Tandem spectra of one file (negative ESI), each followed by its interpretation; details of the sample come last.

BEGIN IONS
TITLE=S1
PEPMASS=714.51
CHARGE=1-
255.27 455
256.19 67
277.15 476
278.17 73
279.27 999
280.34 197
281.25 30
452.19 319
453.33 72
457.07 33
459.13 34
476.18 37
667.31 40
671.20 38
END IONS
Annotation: Ion formula probably C39H73NO8P-. The call may need more than this one scan. tR 62.9 min. Energy setting: 35.

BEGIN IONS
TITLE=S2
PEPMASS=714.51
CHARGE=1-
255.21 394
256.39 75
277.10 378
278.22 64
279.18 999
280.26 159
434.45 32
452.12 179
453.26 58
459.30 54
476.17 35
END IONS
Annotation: Ion formula probably C39H73NO8P-. The call may need more than this one scan. tR 62.9 min. Energy setting: 35.

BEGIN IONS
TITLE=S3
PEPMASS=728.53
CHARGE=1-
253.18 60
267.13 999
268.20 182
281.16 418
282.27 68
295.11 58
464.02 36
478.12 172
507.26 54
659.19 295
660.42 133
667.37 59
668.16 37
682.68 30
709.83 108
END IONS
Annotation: Ion formula probably C40H75NO8P-. The call may need more than this one scan. tR 63.3 min. Energy setting: 35.

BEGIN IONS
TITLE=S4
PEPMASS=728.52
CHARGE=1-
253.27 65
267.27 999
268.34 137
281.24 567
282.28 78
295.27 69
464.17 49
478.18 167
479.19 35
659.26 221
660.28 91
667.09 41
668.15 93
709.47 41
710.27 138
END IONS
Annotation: Ion formula probably C40H75NO8P-. The call may need more than this one scan. tR 63.4 min. Energy setting: 35.

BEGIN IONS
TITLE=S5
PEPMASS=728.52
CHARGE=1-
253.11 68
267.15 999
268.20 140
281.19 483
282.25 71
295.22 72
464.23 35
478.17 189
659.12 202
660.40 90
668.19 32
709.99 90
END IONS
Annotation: Ion formula probably C40H75NO8P-. The call may need more than this one scan. tR 63.5 min. Energy setting: 35.

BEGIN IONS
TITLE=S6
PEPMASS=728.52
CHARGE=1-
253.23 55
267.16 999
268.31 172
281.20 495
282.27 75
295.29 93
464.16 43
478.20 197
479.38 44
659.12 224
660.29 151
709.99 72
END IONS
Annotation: Ion formula probably C40H75NO8P-. The call may need more than this one scan. tR 63.6 min. Energy setting: 35.

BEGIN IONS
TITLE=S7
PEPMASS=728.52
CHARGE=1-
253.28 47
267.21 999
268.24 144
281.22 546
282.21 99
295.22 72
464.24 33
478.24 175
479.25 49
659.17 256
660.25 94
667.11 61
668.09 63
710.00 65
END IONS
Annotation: Ion formula probably C40H75NO8P-. The call may need more than this one scan. tR 63.8 min. Energy setting: 35.

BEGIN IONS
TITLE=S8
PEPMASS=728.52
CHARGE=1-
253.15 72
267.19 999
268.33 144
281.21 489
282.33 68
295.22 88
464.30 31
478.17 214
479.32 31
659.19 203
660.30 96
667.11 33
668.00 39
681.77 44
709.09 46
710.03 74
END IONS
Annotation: Ion formula probably C40H75NO8P-. The call may need more than this one scan. tR 63.9 min. Energy setting: 35.

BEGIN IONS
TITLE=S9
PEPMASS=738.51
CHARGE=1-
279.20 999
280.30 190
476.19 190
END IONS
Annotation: Ion formula probably C41H73NO8P-. The call may need more than this one scan. tR 63.9 min. Energy setting: 35.

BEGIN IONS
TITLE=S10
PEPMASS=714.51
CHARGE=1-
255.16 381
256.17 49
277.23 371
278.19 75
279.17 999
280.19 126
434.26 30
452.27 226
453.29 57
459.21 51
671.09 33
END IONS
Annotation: Ion formula probably C39H73NO8P-. The call may need more than this one scan. tR 64.1 min. Energy setting: 35.

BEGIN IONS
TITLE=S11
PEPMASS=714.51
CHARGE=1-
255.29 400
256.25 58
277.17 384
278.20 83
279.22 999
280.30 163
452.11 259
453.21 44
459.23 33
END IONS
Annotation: Ion formula probably C39H73NO8P-. The call may need more than this one scan. tR 64.2 min. Energy setting: 35.

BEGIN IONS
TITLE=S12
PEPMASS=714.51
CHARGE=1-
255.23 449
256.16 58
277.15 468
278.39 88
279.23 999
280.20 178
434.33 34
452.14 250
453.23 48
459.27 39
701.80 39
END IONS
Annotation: Ion formula probably C39H73NO8P-. The call may need more than this one scan. tR 64.3 min. Energy setting: 35.

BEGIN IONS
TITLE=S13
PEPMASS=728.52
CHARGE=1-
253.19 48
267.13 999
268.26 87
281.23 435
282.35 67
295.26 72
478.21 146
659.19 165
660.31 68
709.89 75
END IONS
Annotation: Ion formula probably C40H75NO8P-. The call may need more than this one scan. tR 64.6 min. Energy setting: 35.

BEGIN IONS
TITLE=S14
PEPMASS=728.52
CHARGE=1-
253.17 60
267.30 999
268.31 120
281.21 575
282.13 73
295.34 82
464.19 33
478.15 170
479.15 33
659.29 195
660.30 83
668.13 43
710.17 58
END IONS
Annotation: Ion formula probably C40H75NO8P-. The call may need more than this one scan. tR 64.7 min. Energy setting: 35.

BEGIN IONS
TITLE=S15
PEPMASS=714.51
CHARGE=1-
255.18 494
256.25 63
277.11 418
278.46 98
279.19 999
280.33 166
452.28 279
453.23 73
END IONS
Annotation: Ion formula probably C39H73NO8P-. The call may need more than this one scan. tR 64.9 min. Energy setting: 35.

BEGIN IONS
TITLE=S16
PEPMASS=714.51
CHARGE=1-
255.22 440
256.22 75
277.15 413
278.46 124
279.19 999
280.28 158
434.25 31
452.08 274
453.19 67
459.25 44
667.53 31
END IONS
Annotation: Ion formula probably C39H73NO8P-. The call may need more than this one scan. tR 65.5 min. Energy setting: 35.

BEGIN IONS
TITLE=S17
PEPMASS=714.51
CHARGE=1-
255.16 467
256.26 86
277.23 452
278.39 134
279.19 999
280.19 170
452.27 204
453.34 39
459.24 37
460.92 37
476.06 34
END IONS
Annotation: Ion formula probably C39H73NO8P-. The call may need more than this one scan. tR 65.6 min. Energy setting: 35.

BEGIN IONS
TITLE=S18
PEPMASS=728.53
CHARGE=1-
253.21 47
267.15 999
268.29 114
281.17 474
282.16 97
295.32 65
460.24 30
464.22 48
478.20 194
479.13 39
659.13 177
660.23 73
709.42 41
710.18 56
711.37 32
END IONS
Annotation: Ion formula probably C40H75NO8P-. The call may need more than this one scan. tR 65.9 min. Energy setting: 35.

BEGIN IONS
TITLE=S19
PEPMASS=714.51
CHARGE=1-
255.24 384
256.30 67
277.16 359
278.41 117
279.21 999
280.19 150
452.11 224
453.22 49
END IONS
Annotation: Ion formula probably C39H73NO8P-. The call may need more than this one scan. tR 66.2 min. Energy setting: 35.

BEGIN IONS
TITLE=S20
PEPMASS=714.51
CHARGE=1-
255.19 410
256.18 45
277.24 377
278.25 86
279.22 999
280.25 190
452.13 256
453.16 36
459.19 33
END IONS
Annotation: Ion formula probably C39H73NO8P-. The call may need more than this one scan. tR 66.4 min. Energy setting: 35.

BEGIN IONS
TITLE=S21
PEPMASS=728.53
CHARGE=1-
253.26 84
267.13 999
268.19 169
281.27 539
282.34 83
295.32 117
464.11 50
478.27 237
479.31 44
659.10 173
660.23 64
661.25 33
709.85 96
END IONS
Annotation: Ion formula probably C40H75NO8P-. The call may need more than this one scan. tR 66.7 min. Energy setting: 35.

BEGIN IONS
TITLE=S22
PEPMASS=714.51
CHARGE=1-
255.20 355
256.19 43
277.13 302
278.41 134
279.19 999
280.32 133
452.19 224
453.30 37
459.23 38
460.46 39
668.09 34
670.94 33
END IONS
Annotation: Ion formula probably C39H73NO8P-. The call may need more than this one scan. tR 66.9 min. Energy setting: 35.

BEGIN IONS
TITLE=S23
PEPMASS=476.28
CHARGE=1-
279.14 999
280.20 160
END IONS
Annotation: Ion formula probably C23H43NO7P-. The call may need more than this one scan. tR 66.9 min. Energy setting: 35.

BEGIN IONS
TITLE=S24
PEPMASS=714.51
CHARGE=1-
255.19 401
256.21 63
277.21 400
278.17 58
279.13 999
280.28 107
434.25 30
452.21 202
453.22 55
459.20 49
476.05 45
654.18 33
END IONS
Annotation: Ion formula probably C39H73NO8P-. The call may need more than this one scan. tR 66.9 min. Energy setting: 35.

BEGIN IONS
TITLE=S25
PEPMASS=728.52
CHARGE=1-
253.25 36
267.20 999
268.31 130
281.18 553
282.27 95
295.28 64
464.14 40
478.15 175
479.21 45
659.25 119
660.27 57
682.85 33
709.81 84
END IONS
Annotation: Ion formula probably C40H75NO8P-. The call may need more than this one scan. tR 67.2 min. Energy setting: 35.

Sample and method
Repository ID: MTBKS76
